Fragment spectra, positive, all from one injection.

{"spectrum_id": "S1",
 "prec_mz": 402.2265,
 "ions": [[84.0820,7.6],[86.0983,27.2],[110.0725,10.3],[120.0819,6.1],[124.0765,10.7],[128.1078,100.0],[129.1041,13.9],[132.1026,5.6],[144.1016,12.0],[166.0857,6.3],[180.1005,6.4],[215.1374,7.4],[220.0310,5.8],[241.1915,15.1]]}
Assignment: Fragments with one fitting formula: 129.1041 C6H13N2O+, 86.0983 C5H12N+, 84.0820 C5H10N+. Formula: undetermined. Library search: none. RT = 224 s

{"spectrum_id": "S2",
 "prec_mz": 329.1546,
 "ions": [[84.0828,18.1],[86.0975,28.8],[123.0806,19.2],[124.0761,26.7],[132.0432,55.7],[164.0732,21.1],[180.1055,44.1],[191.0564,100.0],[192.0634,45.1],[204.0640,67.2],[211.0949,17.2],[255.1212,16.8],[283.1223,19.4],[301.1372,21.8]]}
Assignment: Fragments with one fitting formula: 86.0975 C5H12N+, 84.0828 C5H10N+. Formula: undetermined. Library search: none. RT = 229 s

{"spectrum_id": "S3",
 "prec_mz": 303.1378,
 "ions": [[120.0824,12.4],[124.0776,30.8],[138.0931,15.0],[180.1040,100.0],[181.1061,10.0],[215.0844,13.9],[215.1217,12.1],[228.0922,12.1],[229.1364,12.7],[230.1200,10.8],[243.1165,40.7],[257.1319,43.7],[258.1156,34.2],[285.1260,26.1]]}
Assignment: Neutral losses: H2O to 285.1260, CH3NO to 258.1156, CH2O2 to 257.1319, C2H4O2 to 243.1165. Formula candidates: C13H23N2O4S+, score 0.59. The first would be C13H22N2O4S as [M+H]+. Under C13H23N2O4S+: main product ions: 285.1260 C13H21N2O3S+, 258.1156 C12H20NO3S+, 257.1319 C12H21N2O2S+, 243.1165 C11H19N2O2S+, 230.1200 C11H20NO2S+, 229.1364 C11H21N2OS+, 215.1217 C10H19N2OS+, 215.0844 C9H15N2O2S+, 138.0931 C8H12NO+, 124.0776 C7H10NO+, 120.0824 C8H10N+. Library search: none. RT = 241 s

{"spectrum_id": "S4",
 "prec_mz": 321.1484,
 "ions": [[180.1036,10.5,"C10H14NO2+"],[212.1096,9.4,"C14H14NO+"],[214.1230,11.2,"C14H16NO+"],[215.0852,20.7],[215.1225,9.8],[228.0920,18.3],[229.0996,12.8,"C13H13N2O2+"],[229.1364,16.0,"C14H17N2O+"],[242.1097,9.9],[243.1160,71.1,"C14H15N2O2+"],[257.1318,74.3,"C15H17N2O2+"],[258.1161,50.2],[285.1265,100.0,"C16H17N2O3+"],[286.1297,11.6]]}
Assignment: Ion formula probably C16H21N2O5+. The call may need more than this one scan. RT = 242 s

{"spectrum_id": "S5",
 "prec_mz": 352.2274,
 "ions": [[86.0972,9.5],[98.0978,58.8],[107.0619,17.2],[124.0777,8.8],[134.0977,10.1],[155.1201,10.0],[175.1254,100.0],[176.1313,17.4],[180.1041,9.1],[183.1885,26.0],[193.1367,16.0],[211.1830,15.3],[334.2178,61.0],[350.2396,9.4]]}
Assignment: Neutral losses: H2O to 334.2178. Formula candidates: C16H35NO5P+, score 0.51. The first would be C16H34NO5P as [M+H]+. Under C16H35NO5P+: main product ions: 334.2178 C16H33NO4P+, 180.1041 C10H14NO2+, 134.0977 C9H12N+, 124.0777 C7H10NO+, 98.0978 C6H12N+, 86.0972 C5H12N+. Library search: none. RT = 244 s

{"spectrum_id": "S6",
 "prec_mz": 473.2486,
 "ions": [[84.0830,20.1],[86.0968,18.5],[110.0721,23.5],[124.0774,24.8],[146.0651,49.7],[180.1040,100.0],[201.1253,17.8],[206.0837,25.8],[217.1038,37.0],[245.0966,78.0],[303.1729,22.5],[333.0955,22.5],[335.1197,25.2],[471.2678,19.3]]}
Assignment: Fragments with one fitting formula: 124.0774 C7H10NO+, 86.0968 C5H12N+. Formula: undetermined. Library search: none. RT = 245 s

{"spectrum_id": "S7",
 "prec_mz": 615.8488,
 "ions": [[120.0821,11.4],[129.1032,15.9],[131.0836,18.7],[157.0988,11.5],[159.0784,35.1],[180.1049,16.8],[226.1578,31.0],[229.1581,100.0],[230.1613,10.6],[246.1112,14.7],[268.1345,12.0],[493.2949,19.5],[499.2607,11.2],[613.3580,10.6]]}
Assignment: Formula: undetermined. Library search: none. RT = 247 s

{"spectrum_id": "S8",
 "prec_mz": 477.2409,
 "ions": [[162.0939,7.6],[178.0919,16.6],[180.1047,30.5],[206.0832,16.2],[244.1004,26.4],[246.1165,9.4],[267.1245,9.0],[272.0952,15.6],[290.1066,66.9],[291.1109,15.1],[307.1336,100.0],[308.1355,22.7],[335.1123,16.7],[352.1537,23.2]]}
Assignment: Formula candidates: C25H37N2O5S+, score 0.09. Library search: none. RT = 248 s

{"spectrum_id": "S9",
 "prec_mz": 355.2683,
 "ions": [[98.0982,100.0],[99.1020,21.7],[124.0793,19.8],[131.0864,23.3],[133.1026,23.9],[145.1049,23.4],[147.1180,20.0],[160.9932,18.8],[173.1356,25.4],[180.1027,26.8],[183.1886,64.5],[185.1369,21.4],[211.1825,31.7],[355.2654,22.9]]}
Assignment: Fragments with one fitting formula: 98.0982 C6H12N+. Formula: undetermined. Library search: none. RT = 250 s

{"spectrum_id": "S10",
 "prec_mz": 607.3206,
 "ions": [[180.1046,8.3],[343.1702,100.0,"C24H23O2+"],[344.1746,20.0],[345.1718,3.5],[438.2089,3.8],[464.2234,5.1],[465.2318,6.4],[466.2366,11.1],[467.2446,3.3],[482.2340,7.2],[483.2440,9.0],[589.3083,3.4],[605.2998,3.1],[607.3215,23.3]]}
Assignment: Ion C33H43N4O7+, likely [M+H]+ of C33H42N4O7; structure open. RT = 253 s

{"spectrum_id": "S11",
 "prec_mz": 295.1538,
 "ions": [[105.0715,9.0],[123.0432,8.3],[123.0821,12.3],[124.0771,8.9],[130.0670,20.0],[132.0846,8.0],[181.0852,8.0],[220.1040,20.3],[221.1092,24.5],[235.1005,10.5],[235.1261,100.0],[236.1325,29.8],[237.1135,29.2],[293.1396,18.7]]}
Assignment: Formula candidates: C16H24ClN2O+, score 0.09. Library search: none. RT = 253 s

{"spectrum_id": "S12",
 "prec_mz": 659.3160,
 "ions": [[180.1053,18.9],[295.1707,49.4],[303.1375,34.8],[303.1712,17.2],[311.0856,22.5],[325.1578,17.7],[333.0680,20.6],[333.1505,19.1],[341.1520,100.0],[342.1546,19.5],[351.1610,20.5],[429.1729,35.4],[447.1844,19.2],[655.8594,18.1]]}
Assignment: Formula: undetermined. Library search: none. RT = 260 s

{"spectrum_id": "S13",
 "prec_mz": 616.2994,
 "ions": [[166.0882,64.7,"C9H12NO2+"],[180.1060,52.6],[184.0993,46.5],[194.0850,83.8],[238.0749,77.7],[240.0907,43.5],[250.1113,46.4],[291.1386,32.6],[414.2084,100.0],[415.2002,49.7],[451.2145,40.5],[474.2301,51.8],[597.3049,32.1],[616.2948,53.8,"C33H43N3NaO7+ precursor"]]}
Assignment: Ion formula probably C33H43N3NaO7+. This ion alone may not settle the call. RT = 263 s

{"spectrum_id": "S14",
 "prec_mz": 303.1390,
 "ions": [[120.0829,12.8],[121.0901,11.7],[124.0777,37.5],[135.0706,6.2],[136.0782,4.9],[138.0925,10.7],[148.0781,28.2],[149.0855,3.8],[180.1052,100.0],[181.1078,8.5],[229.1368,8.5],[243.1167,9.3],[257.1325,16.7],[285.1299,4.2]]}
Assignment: Neutral losses: CH2O2 to 257.1325. Fragments with one fitting formula: 124.0777 C7H10NO+. Formula candidates: C13H23N2O4S+, score 0.15. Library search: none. RT = 264 s

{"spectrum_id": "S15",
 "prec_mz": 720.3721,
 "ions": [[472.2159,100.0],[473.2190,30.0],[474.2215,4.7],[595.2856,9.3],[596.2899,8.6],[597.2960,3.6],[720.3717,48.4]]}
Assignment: Formula candidates: C34H59NO13P+, score 0.14. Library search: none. RT = 269 s

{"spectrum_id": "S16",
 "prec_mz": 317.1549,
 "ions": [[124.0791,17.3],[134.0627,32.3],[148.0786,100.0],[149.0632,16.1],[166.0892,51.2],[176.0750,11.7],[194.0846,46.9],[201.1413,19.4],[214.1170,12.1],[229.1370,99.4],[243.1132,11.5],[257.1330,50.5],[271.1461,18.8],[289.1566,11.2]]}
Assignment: Neutral losses: C2H4O2 to 257.1330. Formula candidates: C14H25N2O4S+, score 0.18. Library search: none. RT = 271 s

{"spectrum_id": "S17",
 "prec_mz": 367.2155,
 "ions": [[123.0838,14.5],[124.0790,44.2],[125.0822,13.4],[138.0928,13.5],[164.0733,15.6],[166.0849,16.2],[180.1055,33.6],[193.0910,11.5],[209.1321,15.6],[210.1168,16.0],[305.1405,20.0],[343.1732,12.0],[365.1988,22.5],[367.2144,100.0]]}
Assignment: Formula: undetermined. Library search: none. RT = 273 s

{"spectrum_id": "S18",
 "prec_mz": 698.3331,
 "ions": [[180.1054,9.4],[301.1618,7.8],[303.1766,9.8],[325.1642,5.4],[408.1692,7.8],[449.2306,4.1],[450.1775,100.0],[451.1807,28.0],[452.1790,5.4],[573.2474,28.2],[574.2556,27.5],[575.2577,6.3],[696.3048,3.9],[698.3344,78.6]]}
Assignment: Formula candidates: C41H48NO9+, score 0.24; C34H53NO12P+, score 0.14. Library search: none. RT = 274 s

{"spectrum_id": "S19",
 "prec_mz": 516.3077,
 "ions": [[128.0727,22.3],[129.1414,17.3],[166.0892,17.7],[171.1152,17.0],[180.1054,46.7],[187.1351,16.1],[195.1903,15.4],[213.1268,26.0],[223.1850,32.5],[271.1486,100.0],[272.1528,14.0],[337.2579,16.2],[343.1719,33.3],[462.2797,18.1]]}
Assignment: Neutral losses: 3 H2O to 462.2797. Formula: undetermined. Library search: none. RT = 274 s

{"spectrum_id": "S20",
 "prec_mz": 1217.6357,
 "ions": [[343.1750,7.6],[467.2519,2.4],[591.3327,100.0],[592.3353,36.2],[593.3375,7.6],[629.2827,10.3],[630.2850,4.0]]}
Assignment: Ion formula probably C66H89N8O14+. This ion alone may not settle the call. Much of the strong signal is not assigned to this ion. RT = 278 s

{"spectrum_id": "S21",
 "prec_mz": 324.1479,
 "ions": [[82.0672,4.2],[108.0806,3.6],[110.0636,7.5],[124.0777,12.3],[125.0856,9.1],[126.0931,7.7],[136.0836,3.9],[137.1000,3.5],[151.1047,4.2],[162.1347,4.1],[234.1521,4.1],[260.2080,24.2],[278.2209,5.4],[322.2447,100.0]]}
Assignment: Fragments with one fitting formula: 126.0931 C7H12NO+, 124.0777 C7H10NO+. Formula: undetermined. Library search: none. RT = 280 s

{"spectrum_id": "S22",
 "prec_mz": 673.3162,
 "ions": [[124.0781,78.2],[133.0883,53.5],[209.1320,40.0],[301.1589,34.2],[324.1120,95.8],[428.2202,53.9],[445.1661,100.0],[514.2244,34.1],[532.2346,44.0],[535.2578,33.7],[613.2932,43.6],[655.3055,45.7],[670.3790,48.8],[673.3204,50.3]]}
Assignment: Neutral losses: H2O to 655.3055, C2H4O2 to 613.2932. Formula: undetermined. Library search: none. RT = 283 s

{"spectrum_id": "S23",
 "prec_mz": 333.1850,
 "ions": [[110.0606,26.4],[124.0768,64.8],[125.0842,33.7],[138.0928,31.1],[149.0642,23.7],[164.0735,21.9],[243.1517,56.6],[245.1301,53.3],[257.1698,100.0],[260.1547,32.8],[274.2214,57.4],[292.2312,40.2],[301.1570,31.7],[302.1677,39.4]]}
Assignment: Neutral losses: CH4O to 301.1570. Formula: undetermined. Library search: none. RT = 284 s

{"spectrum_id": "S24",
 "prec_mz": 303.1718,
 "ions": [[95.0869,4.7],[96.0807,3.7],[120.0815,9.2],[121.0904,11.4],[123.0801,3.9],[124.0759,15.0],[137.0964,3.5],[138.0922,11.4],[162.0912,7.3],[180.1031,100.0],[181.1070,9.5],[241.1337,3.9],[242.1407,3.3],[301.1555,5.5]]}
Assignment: Formula candidates: C17H23N2O3+, score 0.31. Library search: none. RT = 286 s

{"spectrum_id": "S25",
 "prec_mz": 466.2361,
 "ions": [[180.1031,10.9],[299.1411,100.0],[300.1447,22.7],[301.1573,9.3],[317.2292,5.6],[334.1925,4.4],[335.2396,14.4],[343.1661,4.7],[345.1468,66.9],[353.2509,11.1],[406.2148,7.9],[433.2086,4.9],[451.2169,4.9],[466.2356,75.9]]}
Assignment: Formula candidates: C26H32N3O5+, score 0.10. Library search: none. RT = 287 s

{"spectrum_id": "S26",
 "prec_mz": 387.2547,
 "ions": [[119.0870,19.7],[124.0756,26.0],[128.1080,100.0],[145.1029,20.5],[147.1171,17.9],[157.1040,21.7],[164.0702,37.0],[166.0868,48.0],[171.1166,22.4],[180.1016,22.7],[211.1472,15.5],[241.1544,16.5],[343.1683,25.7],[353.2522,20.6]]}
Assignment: Ion formula probably C24H35O4+. A better scan would help confirm this. Much of the strong signal is not assigned to this ion. RT = 287 s

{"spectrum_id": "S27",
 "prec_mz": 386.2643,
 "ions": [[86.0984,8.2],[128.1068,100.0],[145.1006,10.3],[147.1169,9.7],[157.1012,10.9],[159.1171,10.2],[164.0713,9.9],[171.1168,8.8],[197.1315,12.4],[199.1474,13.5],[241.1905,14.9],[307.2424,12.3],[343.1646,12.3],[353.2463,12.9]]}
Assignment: Fragments with one fitting formula: 86.0984 C5H12N+. Formula candidates: C19H36N3O5+, score 0.09. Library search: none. RT = 290 s

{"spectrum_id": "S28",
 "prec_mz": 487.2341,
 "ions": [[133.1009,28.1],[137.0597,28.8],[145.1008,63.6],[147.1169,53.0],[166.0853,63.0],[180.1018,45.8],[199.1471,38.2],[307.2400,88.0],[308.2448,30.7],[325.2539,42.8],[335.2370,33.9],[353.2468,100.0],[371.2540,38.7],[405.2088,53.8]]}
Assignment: Formula: undetermined. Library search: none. RT = 292 s

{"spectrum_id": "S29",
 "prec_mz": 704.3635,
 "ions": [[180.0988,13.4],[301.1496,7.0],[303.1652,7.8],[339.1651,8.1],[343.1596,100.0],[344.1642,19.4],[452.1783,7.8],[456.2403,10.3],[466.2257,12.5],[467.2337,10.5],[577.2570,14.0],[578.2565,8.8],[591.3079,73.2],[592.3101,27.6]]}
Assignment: Formula candidates: C37H54NO12+, score 0.15. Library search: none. RT = 300 s

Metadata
Organism or sample type: Homo sapiens
MS platform: maXis
Study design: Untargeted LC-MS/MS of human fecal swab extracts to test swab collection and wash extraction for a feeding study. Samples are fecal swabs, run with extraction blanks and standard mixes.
Run details: material: feces (swab extract); extract: 90% ethanol, resuspended in 50% methanol; method: C18 RP-UHPLC, positive ESI, Bruker maXis Impact HD
Data set: feeding study
Keywords: human, fecal, swab wash test
MassIVE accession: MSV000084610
